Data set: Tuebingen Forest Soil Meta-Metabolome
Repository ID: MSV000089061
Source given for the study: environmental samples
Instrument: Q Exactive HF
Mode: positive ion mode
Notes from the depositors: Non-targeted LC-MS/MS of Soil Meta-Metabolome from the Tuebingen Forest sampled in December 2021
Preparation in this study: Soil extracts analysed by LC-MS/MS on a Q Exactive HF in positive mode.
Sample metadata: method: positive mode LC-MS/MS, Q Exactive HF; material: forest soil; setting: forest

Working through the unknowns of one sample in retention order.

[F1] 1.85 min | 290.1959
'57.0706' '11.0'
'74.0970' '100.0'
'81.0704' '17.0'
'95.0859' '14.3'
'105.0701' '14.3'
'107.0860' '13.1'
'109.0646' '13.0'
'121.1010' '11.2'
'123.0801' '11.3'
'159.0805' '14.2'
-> Tentative composition C14H28NO5+.
Annotated peaks: 159.0805 = C11H11O+ loss of C3H17NO4; 123.0801 = C8H11O+ loss of C6H17NO4; 109.0646 = C7H9O+ loss of C7H19NO4; 107.0860 = C8H11+ loss of C6H17NO5; 105.0701 = C8H9+ loss of C6H19NO5; 95.0859 = C7H11+ loss of C7H17NO5; 81.0704 = C6H9+; 74.0970 = C4H12N+; 57.0706 = C4H9+

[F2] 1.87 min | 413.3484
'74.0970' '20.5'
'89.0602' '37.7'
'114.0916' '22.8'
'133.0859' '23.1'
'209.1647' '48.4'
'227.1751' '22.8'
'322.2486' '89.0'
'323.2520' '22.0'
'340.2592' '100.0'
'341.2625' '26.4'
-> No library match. Formula: undetermined. Low-mass fragments fit 114.0916 C6H12NO+, 89.0602 C4H9O2+. Often a marker: 89.0602 (polyethylene glycol unit); isomers are possible.

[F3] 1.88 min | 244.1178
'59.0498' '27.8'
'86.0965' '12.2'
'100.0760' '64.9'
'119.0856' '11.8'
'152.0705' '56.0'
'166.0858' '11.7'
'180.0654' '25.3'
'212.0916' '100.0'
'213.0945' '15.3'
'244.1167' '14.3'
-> Likely formula C11H17NO5 ([M+H]+, ion C11H18NO5+).
Annotated peaks: 244.1167 = C11H18NO5+ precursor; 212.0916 = C10H14NO4+ loss of CH4O; 180.0654 = C9H10NO3+ loss of C2H8O2; 166.0858 = C9H12NO2+ loss of C2H6O3; 152.0705 = C8H10NO2+ loss of C3H8O3; 119.0856 = C9H11+ loss of C2H7NO5; 100.0760 = C5H10NO+ loss of C6H8O4; 86.0965 = C5H12N+ loss of C6H6O5; 59.0498 = C3H7O+ loss of C8H11NO4

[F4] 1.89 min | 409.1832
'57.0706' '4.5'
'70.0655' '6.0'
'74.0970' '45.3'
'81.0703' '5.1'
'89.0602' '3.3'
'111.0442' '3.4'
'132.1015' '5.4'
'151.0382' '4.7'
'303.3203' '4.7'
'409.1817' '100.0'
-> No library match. Formula: undetermined. Low-mass fragments fit 132.1015 C6H14NO2+, 111.0442 C6H7O2+, 89.0602 C4H9O2+, 81.0703 C6H9+, 70.0655 C4H8N+.

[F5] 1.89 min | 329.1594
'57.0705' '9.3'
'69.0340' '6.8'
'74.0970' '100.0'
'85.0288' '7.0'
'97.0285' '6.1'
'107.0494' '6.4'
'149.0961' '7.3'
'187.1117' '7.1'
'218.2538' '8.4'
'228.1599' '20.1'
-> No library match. Formula: undetermined. Low-mass fragments fit 149.0961 C10H13O+, 107.0494 C7H7O+, 97.0285 C5H5O2+, 85.0288 C4H5O2+.

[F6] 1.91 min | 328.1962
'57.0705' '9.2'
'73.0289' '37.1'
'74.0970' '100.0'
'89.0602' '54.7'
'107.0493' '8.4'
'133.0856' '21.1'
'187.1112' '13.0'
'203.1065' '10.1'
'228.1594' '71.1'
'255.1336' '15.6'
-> Tentative composition C13H30NO8+. This spectrum alone may not be enough to confirm it.
Annotated peaks: 228.1594 = C12H22NO3+ loss of CH8O5; 107.0493 = C7H7O+; 89.0602 = C4H9O2+; 73.0289 = C3H5O2+; 57.0705 = C4H9+

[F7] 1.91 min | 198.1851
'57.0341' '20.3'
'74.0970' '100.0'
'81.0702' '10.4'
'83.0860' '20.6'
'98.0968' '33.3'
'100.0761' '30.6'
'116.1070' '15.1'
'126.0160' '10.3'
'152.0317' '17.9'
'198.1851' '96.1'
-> Likely formula C12H23NO ([M+H]+, ion C12H24NO+).
Annotated peaks: 198.1851 = C12H24NO+ precursor; 116.1070 = C6H14NO+ loss of C6H10; 100.0761 = C5H10NO+ loss of C7H14; 98.0968 = C6H12N+ loss of C6H12O; 83.0860 = C6H11+ loss of C6H13NO; 81.0702 = C6H9+ loss of C6H15NO; 74.0970 = C4H12N+ loss of C8H12O; 57.0341 = C3H5O+ loss of C9H19N

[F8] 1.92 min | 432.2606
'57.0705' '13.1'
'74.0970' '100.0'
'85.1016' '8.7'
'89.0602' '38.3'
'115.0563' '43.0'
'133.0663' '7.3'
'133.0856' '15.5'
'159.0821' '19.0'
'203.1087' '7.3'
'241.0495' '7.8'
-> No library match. Formula: undetermined. Low-mass fragments fit 89.0602 C4H9O2+, 85.1016 C6H13+, 74.0970 C4H12N+. Often a marker: 89.0602 (polyethylene glycol unit); isomers are possible.

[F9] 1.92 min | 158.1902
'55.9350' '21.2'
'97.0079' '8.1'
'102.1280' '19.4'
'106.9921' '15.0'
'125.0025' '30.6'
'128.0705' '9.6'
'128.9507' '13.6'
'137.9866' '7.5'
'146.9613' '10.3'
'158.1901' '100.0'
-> Tentative composition C10H24N+.

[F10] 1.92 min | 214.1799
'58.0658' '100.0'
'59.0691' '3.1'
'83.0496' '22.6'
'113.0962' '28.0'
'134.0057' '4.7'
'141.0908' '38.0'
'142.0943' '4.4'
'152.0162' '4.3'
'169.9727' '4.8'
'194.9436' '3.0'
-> Likely formula C12H23NO2 ([M+H]+, ion C12H24NO2+).
Annotated peaks: 141.0908 = C8H13O2+ loss of C4H11N; 113.0962 = C7H13O+ loss of C5H11NO; 83.0496 = C5H7O+ loss of C7H17NO; 58.0658 = C3H8N+ loss of C9H16O2

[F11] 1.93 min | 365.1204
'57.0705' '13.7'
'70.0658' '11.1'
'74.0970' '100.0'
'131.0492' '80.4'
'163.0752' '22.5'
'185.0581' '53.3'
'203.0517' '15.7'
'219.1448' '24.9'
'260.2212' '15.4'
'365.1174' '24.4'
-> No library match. Formula: undetermined. Mass differences fit C6H12O6 to 185.0581.

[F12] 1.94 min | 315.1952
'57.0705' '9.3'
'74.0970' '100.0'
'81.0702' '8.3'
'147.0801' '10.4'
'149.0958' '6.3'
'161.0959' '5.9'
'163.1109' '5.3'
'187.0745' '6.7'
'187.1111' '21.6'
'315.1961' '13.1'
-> Composition C20H27O3+; not identified further. Some main peaks are unassigned, so the spectrum may be mixed.

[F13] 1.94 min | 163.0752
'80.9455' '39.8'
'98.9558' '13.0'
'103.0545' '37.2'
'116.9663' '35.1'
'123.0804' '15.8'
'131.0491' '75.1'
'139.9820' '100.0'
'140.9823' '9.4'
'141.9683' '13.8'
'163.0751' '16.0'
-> Likely formula C10H10O2 ([M+H]+, ion C10H11O2+). Some main peaks are unassigned, so the spectrum may be mixed.

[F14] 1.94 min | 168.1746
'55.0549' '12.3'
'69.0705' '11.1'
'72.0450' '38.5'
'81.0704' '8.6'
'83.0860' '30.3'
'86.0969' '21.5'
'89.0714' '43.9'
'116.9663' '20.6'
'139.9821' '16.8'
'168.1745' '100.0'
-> Likely formula C11H21N ([M+H]+, ion C11H22N+).

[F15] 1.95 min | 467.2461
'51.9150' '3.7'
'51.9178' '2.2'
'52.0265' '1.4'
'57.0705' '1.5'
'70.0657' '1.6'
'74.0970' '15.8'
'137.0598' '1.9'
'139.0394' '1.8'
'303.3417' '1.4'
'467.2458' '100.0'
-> Composition C19H40NaO11+; not identified further. Another ion of the same compound would help confirm this.

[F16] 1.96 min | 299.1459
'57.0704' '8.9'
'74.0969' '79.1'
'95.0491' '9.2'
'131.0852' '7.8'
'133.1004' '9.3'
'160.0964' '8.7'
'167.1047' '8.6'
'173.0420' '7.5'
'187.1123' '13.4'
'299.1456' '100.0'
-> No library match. Formula: undetermined. Mass differences fit C5H8O4 to 167.1047. Low-mass fragments fit 95.0491 C6H7O+, 74.0969 C4H12N+, 57.0704 C4H9+.

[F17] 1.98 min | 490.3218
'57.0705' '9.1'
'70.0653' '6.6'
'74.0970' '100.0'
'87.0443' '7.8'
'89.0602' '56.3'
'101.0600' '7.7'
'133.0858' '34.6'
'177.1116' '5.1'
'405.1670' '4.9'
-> Tentative composition C21H48NO11+.
Annotated peaks: 177.1116 = C8H17O4+; 101.0600 = C5H9O2+; 89.0602 = C4H9O2+; 87.0443 = C4H7O2+; 57.0705 = C4H9+

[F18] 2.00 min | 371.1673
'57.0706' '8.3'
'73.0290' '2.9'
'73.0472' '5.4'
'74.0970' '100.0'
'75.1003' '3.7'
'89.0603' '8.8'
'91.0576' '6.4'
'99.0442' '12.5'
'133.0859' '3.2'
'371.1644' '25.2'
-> Tentative composition C16H28NaO8+. Another ion of the same compound would help confirm this. Some main peaks are unassigned, so the spectrum may be mixed.

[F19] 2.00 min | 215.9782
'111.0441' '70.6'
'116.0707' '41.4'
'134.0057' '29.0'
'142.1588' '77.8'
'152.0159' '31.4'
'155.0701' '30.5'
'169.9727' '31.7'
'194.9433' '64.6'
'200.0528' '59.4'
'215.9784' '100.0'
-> Tentative composition C7H6NO3S2+. This spectrum alone may not be enough to confirm it. Some main peaks are unassigned, so the spectrum may be mixed.

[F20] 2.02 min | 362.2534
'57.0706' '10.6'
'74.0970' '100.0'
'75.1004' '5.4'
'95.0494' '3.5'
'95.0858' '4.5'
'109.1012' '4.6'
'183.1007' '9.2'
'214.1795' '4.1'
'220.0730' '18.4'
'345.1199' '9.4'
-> Tentative composition C18H36NO6+.
Annotated peaks: 214.1795 = C12H24NO2+ loss of C6H12O4; 109.1012 = C8H13+; 95.0858 = C7H11+; 74.0970 = C4H12N+; 57.0706 = C4H9+

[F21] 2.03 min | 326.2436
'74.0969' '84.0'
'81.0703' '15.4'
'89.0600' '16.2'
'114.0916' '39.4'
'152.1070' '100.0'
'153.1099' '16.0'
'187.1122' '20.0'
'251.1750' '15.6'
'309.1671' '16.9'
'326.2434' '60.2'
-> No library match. Tentative formulas, best first: C17H32N3O3+ 0.43. Low-mass fragments fit 152.1070 C9H14NO+, 114.0916 C6H12NO+, 89.0600 C4H9O2+, 81.0703 C6H9+, 74.0969 C4H12N+. Often a marker: 89.0600 (polyethylene glycol unit); isomers are possible.

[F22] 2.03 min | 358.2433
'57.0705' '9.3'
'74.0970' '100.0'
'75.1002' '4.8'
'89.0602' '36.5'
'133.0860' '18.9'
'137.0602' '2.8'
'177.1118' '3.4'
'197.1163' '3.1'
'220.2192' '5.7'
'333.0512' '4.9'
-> Tentative composition C15H36NO8+. Class: Organooxygen compounds. This scan alone may not settle the call.
Annotated peaks: 89.0602 = C4H9O2+; 57.0705 = C4H9+

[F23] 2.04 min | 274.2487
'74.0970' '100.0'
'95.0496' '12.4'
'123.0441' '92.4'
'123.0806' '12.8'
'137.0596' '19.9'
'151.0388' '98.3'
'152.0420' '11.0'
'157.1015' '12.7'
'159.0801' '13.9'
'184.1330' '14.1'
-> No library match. Formula: undetermined.

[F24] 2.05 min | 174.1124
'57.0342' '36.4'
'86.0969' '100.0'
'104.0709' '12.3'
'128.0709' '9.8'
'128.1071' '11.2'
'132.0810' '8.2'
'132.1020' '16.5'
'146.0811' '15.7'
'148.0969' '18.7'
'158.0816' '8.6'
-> [M+H]+ of C8H15NO3; a weak lead is N-acetyl-l-leucine, CC(=O)NC(CC(C)C)C(=O)O or something close to it.
Possible structures for C8H15NO3 [M+H]+ (probability): N-acetyl-l-leucine, CC(=O)NC(CC(C)C)C(=O)O, p=0.61; 3-methyl-2-(propanoylamino)butanoic acid, CCC(=O)NC(C(=O)O)C(C)C, p=0.05; something else, p=0.34
Annotated peaks: 158.0816 = C7H12NO3+ loss of CH4; 148.0969 = C6H14NO3+ loss of C2H2; 146.0811 = C6H12NO3+ loss of C2H4; 132.1020 = C6H14NO2+ loss of C2H2O; 128.1071 = C7H14NO+ loss of CH2O2; 128.0709 = C6H10NO2+ loss of C2H6O; 104.0709 = C4H10NO2+ loss of C4H6O; 86.0969 = C5H12N+ loss of C3H4O3; 57.0342 = C3H5O+ loss of C5H11NO2

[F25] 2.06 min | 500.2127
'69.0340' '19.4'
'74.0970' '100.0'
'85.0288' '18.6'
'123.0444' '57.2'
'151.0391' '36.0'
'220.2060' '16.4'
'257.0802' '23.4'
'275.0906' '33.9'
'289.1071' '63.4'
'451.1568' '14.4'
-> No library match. Formula: undetermined. Low-mass fragments fit 123.0444 C7H7O2+, 85.0288 C4H5O2+, 69.0340 C4H5O+.

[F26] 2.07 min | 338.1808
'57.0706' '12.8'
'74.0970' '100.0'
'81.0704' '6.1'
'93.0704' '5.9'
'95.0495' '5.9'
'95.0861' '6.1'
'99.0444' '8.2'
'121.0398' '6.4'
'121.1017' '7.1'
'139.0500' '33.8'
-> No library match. Formula: undetermined. Low-mass fragments fit 139.0500 C6H7N2O2+, 99.0444 C5H7O2+, 95.0861 C7H11+, 95.0495 C6H7O+, 93.0704 C7H9+, 81.0704 C6H9+.

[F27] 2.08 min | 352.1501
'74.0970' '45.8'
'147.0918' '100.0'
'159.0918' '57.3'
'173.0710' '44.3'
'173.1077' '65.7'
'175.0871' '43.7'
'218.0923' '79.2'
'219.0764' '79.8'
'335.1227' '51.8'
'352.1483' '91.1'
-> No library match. Tentative formulas, best first: C16H22N3O6+ 0.95. The first would be C16H21N3O6 as [M+H]+. Under C16H22N3O6+: fragments: 219.0764 C11H11N2O3+, 218.0923 C11H12N3O2+, 175.0871 C10H11N2O+, 173.1077 C11H13N2+, 173.0710 C10H9N2O+, 159.0918 C10H11N2+, 147.0918 C9H11N2+, 74.0970 C4H12N+.

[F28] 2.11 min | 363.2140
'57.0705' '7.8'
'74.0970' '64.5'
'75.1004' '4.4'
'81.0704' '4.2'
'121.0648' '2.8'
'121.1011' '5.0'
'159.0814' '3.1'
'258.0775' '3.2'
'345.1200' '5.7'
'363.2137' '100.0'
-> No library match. Formula: undetermined. Low-mass fragments fit 81.0704 C6H9+.

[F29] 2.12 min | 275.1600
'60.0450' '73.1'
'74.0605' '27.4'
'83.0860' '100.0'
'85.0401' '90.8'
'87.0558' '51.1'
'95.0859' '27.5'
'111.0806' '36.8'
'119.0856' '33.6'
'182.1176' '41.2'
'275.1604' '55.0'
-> Tentative composition C12H23N2O5+. This spectrum alone may not be enough to confirm it.
Annotated peaks: 275.1604 = C12H23N2O5+ precursor; 182.1176 = C10H16NO2+ loss of C2H7NO3; 119.0856 = C9H11+ loss of C3H12N2O5; 111.0806 = C7H11O+ loss of C5H12N2O4; 95.0859 = C7H11+ loss of C5H12N2O5; 87.0558 = C3H7N2O+ loss of C9H16O4; 85.0401 = C3H5N2O+ loss of C9H18O4; 83.0860 = C6H11+ loss of C6H12N2O5; 74.0605 = C3H8NO+; 60.0450 = C2H6NO+

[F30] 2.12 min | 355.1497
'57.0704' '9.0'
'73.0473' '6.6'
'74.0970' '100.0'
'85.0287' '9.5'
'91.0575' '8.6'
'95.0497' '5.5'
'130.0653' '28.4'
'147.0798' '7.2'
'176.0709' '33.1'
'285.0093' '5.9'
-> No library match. Formula: undetermined. Low-mass fragments fit 130.0653 C9H8N+, 95.0497 C6H7O+, 85.0287 C4H5O2+. Often a marker: 130.0653 (indole methylene); isomers are possible.

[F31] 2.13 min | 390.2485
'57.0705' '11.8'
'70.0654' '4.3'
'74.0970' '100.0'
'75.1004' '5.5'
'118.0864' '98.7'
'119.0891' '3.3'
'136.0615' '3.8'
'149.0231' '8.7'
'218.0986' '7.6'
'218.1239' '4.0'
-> Tentative composition C19H36NO7+. Another ion of the same compound would help confirm this.
Annotated peaks: 149.0231 = C8H5O3+; 118.0864 = C5H12NO2+; 74.0970 = C4H12N+; 70.0654 = C4H8N+; 57.0705 = C4H9+

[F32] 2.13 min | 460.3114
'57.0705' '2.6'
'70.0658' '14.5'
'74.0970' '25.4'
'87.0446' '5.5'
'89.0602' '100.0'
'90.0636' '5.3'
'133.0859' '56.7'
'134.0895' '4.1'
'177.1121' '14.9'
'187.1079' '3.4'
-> Tentative composition C20H46NO10+.
Annotated peaks: 177.1121 = C8H17O4+; 89.0602 = C4H9O2+; 87.0446 = C4H7O2+

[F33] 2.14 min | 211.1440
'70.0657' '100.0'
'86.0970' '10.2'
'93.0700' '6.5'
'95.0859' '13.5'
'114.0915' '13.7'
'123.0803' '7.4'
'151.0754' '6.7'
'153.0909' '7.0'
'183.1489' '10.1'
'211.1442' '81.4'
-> Likely Cyclo(proline-leucine), CC(C)CC1NC(=O)C2CCCN2C1=O or a close isomer (C11H18N2O2, [M+H]+). Class: Carboxylic acids and derivatives.
Possible structures for C11H18N2O2 [M+H]+ (probability): Cyclo(proline-leucine), CC(C)CC1NC(=O)C2CCCN2C1=O, p=0.77; CC(C)C1CC(=O)N2CCCC2C(=O)N1, p=0.04; something else, p=0.19
Annotated peaks: 211.1442 = C11H19N2O2+ precursor; 183.1489 = C10H19N2O+ loss of CO; 153.0909 = C9H13O2+ loss of C2H6N2; 151.0754 = C9H11O2+ loss of C2H8N2; 123.0803 = C8H11O+ loss of C3H8N2O; 114.0915 = C6H12NO+ loss of C5H7NO; 95.0859 = C7H11+ loss of C4H8N2O2; 93.0700 = C7H9+ loss of C4H10N2O2; 86.0970 = C5H12N+ loss of C6H7NO2; 70.0657 = C4H8N+ loss of C7H11NO2

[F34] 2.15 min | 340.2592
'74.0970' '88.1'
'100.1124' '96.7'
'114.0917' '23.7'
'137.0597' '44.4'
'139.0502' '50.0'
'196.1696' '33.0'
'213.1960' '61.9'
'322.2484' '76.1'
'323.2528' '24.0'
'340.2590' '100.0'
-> Tentative composition C18H34N3O3+.
Annotated peaks: 340.2590 = C18H34N3O3+ precursor; 322.2484 = C18H32N3O2+ loss of H2O; 213.1960 = C12H25N2O+ loss of C6H9NO2; 196.1696 = C12H22NO+ loss of C6H12N2O2; 139.0502 = C6H7N2O2+; 137.0597 = C8H9O2+; 114.0917 = C6H12NO+; 100.1124 = C6H14N+; 74.0970 = C4H12N+
